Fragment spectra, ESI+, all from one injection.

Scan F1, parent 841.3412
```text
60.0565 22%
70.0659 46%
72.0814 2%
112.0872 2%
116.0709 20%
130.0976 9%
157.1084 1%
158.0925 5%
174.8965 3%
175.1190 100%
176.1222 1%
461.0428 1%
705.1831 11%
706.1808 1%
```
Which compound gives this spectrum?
Low-mass fragments fit 158.0925 C6H12N3O2+, 130.0976 C5H12N3O+, 116.0709 C5H10NO2+. No formula scored well. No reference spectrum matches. Collision energy 27.5.

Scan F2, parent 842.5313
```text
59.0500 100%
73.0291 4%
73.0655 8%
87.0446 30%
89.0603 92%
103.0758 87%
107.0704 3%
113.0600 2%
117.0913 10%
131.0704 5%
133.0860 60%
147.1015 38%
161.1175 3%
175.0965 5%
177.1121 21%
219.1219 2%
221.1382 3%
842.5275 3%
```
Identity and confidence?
Ion C37H80NO19+, likely [M+NH4]+ of C37H76O19; structure open. Estimated probability 0.80. Collision energy 27.5.
Candidates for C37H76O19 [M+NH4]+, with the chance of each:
COCCOCCOCCOCCOCCOCCOCCOCCOCCOCCOCCOCCOCCOCCOCCOCCOCCOCCO: 0.49
not listed: 0.51
Annotated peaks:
59.0500: C3H7O+
73.0291: C3H5O2+
73.0655: C4H9O+
87.0446: C4H7O2+
89.0603: C4H9O2+
103.0758: C5H11O2+
117.0913: C6H13O2+
131.0704: C6H11O3+
133.0860: C6H13O3+
147.1015: C7H15O3+
175.0965: C8H15O4+
177.1121: C8H17O4+
842.5275: C37H80NO19+ (precursor)

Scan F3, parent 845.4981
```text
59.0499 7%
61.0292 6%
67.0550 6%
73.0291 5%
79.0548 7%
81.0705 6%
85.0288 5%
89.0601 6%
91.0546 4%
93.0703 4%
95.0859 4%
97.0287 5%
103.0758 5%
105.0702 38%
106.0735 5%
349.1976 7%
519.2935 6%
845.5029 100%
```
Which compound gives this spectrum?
Low-mass fragments fit 105.0702 C8H9+, 103.0758 C5H11O2+, 97.0287 C5H5O2+, 95.0859 C7H11+, 93.0703 C7H9+, 91.0546 C7H7+, 89.0601 C4H9O2+, 85.0288 C4H5O2+, 81.0705 C6H9+, 79.0548 C6H7+, 73.0291 C3H5O2+. No formula scored well. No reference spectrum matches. Collision energy 27.5.

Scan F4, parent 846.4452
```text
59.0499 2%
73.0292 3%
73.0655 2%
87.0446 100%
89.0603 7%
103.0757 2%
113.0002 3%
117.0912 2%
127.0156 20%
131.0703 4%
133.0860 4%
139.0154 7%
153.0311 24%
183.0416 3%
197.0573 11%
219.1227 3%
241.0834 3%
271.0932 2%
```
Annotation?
Low-mass fragments fit 89.0603 C4H9O2+, 87.0446 C4H7O2+. No formula scored well. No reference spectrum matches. Collision energy 27.5.

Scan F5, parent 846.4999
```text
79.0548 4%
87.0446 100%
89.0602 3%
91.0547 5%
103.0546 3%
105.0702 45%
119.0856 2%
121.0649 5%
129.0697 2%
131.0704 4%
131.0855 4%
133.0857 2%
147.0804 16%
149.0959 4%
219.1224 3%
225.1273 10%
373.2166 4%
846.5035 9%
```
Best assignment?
Low-mass fragments fit 121.0649 C8H9O+, 105.0702 C8H9+, 87.0446 C4H7O2+. No formula scored well. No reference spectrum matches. Collision energy 27.5.

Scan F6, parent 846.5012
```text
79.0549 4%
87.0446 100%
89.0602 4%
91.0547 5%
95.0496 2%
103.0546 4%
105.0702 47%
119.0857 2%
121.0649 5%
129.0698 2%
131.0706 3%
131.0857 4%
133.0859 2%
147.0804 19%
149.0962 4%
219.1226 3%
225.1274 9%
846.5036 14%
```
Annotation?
Low-mass fragments fit 121.0649 C8H9O+, 105.0702 C8H9+, 87.0446 C4H7O2+. No formula scored well. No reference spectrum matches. Collision energy 27.5.

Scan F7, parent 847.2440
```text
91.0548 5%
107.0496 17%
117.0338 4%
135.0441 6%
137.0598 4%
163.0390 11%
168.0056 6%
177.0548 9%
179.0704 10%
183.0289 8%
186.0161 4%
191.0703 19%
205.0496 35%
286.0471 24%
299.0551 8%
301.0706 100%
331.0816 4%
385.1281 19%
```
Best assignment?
Low-mass fragments fit 107.0496 C7H7O+, 91.0548 C7H7+. No formula scored well. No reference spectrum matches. Collision energy 27.5.

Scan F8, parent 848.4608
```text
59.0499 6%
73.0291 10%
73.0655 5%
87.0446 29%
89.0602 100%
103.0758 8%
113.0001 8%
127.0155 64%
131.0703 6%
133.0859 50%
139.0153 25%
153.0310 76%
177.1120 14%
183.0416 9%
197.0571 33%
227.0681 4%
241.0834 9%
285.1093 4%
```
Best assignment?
Low-mass fragments fit 133.0859 C6H13O3+, 131.0703 C6H11O3+, 103.0758 C5H11O2+, 89.0602 C4H9O2+, 87.0446 C4H7O2+. Possible markers: 133.0859 (polyethylene glycol unit), 89.0602 (polyethylene glycol unit). No formula scored well. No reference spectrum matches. Collision energy 27.5.

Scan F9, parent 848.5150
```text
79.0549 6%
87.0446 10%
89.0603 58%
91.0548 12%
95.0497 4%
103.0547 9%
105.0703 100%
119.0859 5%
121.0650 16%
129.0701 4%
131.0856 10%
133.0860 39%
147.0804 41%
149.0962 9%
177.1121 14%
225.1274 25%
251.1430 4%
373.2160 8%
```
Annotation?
Tentative composition C46H74NO13+. Estimated probability 0.56. Collision energy 27.5.
Annotated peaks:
79.0549: C6H7+
87.0446: C4H7O2+
91.0548: C7H7+
95.0497: C6H7O+
103.0547: C8H7+
105.0703: C8H9+
119.0859: C9H11+
121.0650: C8H9O+
129.0701: C10H9+
131.0856: C10H11+
147.0804: C10H11O+
149.0962: C10H13O+
225.1274: C16H17O+
373.2160: C26H29O2+

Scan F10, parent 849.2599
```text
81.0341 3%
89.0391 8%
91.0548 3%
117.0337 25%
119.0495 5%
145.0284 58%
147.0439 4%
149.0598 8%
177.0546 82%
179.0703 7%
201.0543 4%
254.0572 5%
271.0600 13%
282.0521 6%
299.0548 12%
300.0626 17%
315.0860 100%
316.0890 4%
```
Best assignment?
Tentative composition C43H45O18+. Estimated probability 0.60. Collision energy 27.5.
Annotated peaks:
89.0391: C7H5+
117.0337: C8H5O+
119.0495: C8H7O+
145.0284: C9H5O2+
147.0439: C9H7O2+
149.0598: C9H9O2+
177.0546: C10H9O3+
179.0703: C10H11O3+
271.0600: C15H11O5+
299.0548: C16H11O6+
300.0626: C16H12O6+•
315.0860: C17H15O6+

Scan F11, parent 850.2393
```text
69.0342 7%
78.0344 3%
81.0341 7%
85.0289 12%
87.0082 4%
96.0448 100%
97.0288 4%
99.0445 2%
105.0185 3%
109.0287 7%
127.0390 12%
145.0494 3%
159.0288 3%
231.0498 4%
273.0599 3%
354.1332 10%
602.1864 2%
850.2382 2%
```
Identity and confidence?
Low-mass fragments fit 127.0390 C6H7O3+, 109.0287 C6H5O2+, 96.0448 C5H6NO+, 85.0289 C4H5O2+, 81.0341 C5H5O+. No formula scored well. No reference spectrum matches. Collision energy 27.5.

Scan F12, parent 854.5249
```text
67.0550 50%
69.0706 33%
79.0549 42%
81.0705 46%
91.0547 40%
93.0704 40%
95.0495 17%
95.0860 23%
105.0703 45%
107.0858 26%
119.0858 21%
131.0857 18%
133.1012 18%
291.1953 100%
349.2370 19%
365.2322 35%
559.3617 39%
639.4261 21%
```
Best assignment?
Low-mass fragments fit 133.1012 C10H13+, 131.0857 C10H11+, 119.0858 C9H11+, 107.0858 C8H11+, 105.0703 C8H9+, 95.0860 C7H11+, 95.0495 C6H7O+, 93.0704 C7H9+, 91.0547 C7H7+, 81.0705 C6H9+, 79.0549 C6H7+. Possible markers: 91.0547 (benzyl or tropylium). No formula scored well. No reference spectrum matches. Collision energy 27.5.

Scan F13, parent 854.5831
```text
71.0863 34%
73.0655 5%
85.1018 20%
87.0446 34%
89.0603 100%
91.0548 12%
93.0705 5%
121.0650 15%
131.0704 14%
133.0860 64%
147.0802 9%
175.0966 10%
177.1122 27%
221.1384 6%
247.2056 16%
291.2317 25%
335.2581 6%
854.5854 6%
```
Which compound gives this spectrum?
[M+NH4]+ of C43H80O15; a weak lead is CCCCCCCCCc1ccc(OCCOCCOCCOCCOCCOCCOCCOCCOCCOCCOCCOCCOCCOCCO)cc1 or something close to it. Class: Phenol ethers. Estimated probability 0.52. Collision energy 27.5.
Candidates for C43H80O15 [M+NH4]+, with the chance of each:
CCCCCCCCCc1ccc(OCCOCCOCCOCCOCCOCCOCCOCCOCCOCCOCCOCCOCCOCCO)cc1: 0.33
CCC(C)CCC(CC)c1ccc(OCCOCCOCCOCCOCCOCCOCCOCCOCCOCCOCCOCCOCCOCCO)cc1: 0.06
CCCCCCC(C)(C)c1ccc(OCCOCCOCCOCCOCCOCCOCCOCCOCCOCCOCCOCCOCCOCCO)cc1: 0.04
not listed: 0.57
Annotated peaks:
71.0863: C5H11+
73.0655: C4H9O+
85.1018: C6H13+
87.0446: C4H7O2+
89.0603: C4H9O2+
91.0548: C7H7+
93.0705: C7H9+
121.0650: C8H9O+
131.0704: C6H11O3+
133.0860: C6H13O3+
147.0802: C10H11O+
175.0966: C8H15O4+
177.1122: C8H17O4+
221.1384: C10H21O5+
247.2056: C17H27O+
291.2317: C19H31O2+
335.2581: C21H35O3+
854.5854: C43H84NO15+ (precursor)

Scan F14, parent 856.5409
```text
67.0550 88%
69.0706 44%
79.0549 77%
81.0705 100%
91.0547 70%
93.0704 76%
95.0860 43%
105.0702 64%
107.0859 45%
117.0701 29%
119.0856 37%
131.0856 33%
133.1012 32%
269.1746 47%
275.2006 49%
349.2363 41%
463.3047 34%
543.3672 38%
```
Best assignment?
Low-mass fragments fit 133.1012 C10H13+, 131.0856 C10H11+, 119.0856 C9H11+, 117.0701 C9H9+, 107.0859 C8H11+, 105.0702 C8H9+, 95.0860 C7H11+, 93.0704 C7H9+, 91.0547 C7H7+, 81.0705 C6H9+, 79.0549 C6H7+. Possible markers: 91.0547 (benzyl or tropylium). No formula scored well. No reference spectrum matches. Collision energy 27.5.

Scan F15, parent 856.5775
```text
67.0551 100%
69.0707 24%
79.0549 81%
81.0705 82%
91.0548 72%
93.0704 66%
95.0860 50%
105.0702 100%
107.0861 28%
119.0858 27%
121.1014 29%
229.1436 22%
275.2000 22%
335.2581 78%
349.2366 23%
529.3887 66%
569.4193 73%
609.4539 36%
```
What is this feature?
Low-mass fragments fit 121.1014 C9H13+, 119.0858 C9H11+, 107.0861 C8H11+, 105.0702 C8H9+, 95.0860 C7H11+, 93.0704 C7H9+, 91.0548 C7H7+, 81.0705 C6H9+. Possible markers: 91.0548 (benzyl or tropylium). No formula scored well. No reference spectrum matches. Collision energy 27.5.

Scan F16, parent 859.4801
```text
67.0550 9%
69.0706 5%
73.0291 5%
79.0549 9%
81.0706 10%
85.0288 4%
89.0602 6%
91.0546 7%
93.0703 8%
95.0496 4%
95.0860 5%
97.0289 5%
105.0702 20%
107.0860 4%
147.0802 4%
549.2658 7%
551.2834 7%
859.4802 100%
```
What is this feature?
Tentative composition C45H72NaO14+. Estimated probability 0.65. Collision energy 27.5.
Annotated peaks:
67.0550: C5H7+
69.0706: C5H9+
73.0291: C3H5O2+
79.0549: C6H7+
81.0706: C6H9+
85.0288: C4H5O2+
89.0602: C4H9O2+
91.0546: C7H7+
93.0703: C7H9+
95.0496: C6H7O+
95.0860: C7H11+
97.0289: C5H5O2+
105.0702: C8H9+
107.0860: C8H11+
147.0802: C10H11O+
549.2658: C27H42NaO10+
551.2834: C27H44NaO10+
859.4802: C45H72NaO14+ (precursor)

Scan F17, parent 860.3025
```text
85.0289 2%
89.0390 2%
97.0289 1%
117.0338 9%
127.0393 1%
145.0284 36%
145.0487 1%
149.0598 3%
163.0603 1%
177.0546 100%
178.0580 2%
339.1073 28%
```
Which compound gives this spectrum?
Ion C34H54NO24+, likely [M+NH4]+ of C34H50O24; structure open. Estimated probability 0.82. Collision energy 27.5.
Annotated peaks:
117.0338: C8H5O+
145.0284: C9H5O2+
177.0546: C10H9O3+
339.1073: C16H19O8+

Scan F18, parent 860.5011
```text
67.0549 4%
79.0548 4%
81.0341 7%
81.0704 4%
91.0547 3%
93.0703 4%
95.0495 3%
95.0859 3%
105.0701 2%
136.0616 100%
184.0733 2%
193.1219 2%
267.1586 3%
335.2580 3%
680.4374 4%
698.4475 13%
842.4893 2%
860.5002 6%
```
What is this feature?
Precursor loses C6H10O5 to 698.4475. Low-mass fragments fit 136.0616 C5H6N5+, 81.0341 C5H5O+. Possible markers: 136.0616 (protonated adenine). No formula scored well. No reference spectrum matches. Collision energy 27.5.

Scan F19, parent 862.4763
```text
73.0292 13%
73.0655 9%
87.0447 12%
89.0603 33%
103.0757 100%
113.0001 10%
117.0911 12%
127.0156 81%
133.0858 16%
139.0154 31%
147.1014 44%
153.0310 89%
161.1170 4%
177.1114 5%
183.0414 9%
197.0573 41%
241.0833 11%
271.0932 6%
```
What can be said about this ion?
Low-mass fragments fit 147.1014 C7H15O3+, 133.0858 C6H13O3+, 117.0911 C6H13O2+, 103.0757 C5H11O2+, 89.0603 C4H9O2+, 87.0447 C4H7O2+, 73.0655 C4H9O+. Possible markers: 133.0858 (polyethylene glycol unit), 89.0603 (polyethylene glycol unit). No formula scored well. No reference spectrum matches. Collision energy 27.5.

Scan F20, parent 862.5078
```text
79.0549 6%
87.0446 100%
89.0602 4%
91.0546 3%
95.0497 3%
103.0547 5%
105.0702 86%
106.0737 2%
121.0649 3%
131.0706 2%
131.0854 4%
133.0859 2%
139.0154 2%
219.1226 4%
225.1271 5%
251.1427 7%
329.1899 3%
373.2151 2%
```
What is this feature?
Low-mass fragments fit 105.0702 C8H9+, 103.0547 C8H7+, 87.0446 C4H7O2+, 79.0549 C6H7+. No formula scored well. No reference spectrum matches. Collision energy 27.5.

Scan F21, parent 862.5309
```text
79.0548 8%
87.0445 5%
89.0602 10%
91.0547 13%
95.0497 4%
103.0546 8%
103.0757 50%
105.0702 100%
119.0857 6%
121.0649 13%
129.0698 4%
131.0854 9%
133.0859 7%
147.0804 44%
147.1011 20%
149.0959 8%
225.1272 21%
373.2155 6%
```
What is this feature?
Low-mass fragments fit 149.0959 C10H13O+, 133.0859 C6H13O3+, 131.0854 C10H11+, 121.0649 C8H9O+, 119.0857 C9H11+, 105.0702 C8H9+, 103.0757 C5H11O2+, 103.0546 C8H7+, 91.0547 C7H7+, 89.0602 C4H9O2+, 79.0548 C6H7+. No formula scored well. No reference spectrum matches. Collision energy 27.5.

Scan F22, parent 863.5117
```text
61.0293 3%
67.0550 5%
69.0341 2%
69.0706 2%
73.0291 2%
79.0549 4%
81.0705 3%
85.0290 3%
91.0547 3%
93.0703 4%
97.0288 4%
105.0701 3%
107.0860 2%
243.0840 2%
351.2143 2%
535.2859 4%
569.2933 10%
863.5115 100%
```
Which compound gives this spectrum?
Low-mass fragments fit 107.0860 C8H11+, 105.0701 C8H9+, 97.0288 C5H5O2+, 93.0703 C7H9+, 91.0547 C7H7+, 85.0290 C4H5O2+, 81.0705 C6H9+, 79.0549 C6H7+, 69.0706 C5H9+, 69.0341 C4H5O+. Possible markers: 91.0547 (benzyl or tropylium). No formula scored well. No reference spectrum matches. Collision energy 27.5.

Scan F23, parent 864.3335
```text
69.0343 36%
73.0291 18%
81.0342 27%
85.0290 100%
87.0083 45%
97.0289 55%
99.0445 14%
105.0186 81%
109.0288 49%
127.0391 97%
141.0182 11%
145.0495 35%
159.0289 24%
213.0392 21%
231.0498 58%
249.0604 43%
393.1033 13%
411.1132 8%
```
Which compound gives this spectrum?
Tentative composition C34H58NO24+. Class: Organooxygen compounds. Estimated probability 0.84. Collision energy 27.5.
Annotated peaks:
69.0343: C4H5O+
73.0291: C3H5O2+
81.0342: C5H5O+
85.0290: C4H5O2+
87.0083: C3H3O3+
97.0289: C5H5O2+
99.0445: C5H7O2+
105.0186: C3H5O4+
109.0288: C6H5O2+
127.0391: C6H7O3+
141.0182: C6H5O4+
145.0495: C6H9O4+
159.0289: C6H7O5+
213.0392: C9H9O6+
231.0498: C9H11O7+
249.0604: C9H13O8+
393.1033: C15H21O12+
411.1132: C15H23O13+

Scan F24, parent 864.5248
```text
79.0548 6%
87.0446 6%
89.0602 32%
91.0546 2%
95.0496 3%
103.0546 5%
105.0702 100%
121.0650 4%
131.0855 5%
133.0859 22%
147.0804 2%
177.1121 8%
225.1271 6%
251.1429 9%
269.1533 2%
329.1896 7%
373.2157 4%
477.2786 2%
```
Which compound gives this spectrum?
Low-mass fragments fit 133.0859 C6H13O3+, 131.0855 C10H11+, 105.0702 C8H9+, 103.0546 C8H7+, 89.0602 C4H9O2+, 87.0446 C4H7O2+, 79.0548 C6H7+. Possible markers: 133.0859 (polyethylene glycol unit), 89.0602 (polyethylene glycol unit). No formula scored well. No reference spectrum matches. Collision energy 27.5.

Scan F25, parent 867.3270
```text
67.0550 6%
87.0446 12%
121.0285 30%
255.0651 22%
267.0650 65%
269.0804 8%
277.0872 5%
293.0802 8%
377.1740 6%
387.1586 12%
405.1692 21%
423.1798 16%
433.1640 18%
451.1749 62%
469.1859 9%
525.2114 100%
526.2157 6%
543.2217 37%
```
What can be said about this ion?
Tentative composition C41H55O20+. Estimated probability 0.65. Collision energy 27.5.
Annotated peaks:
67.0550: C5H7+
87.0446: C4H7O2+
121.0285: C7H5O2+
255.0651: C15H11O4+
267.0650: C16H11O4+
269.0804: C16H13O4+
277.0872: C18H13O3+
293.0802: C18H13O4+
377.1740: C24H25O4+
387.1586: C25H23O4+
405.1692: C25H25O5+
423.1798: C25H27O6+
433.1640: C26H25O6+
451.1749: C26H27O7+
469.1859: C26H29O8+
525.2114: C29H33O9+
543.2217: C29H35O10+

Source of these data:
Organism listed for the study: Scutellaria barbata
Acquired on: Q Exactive
Project: Reference metabolome of Scutellaria barbata, several tissues, redundant spectra removed
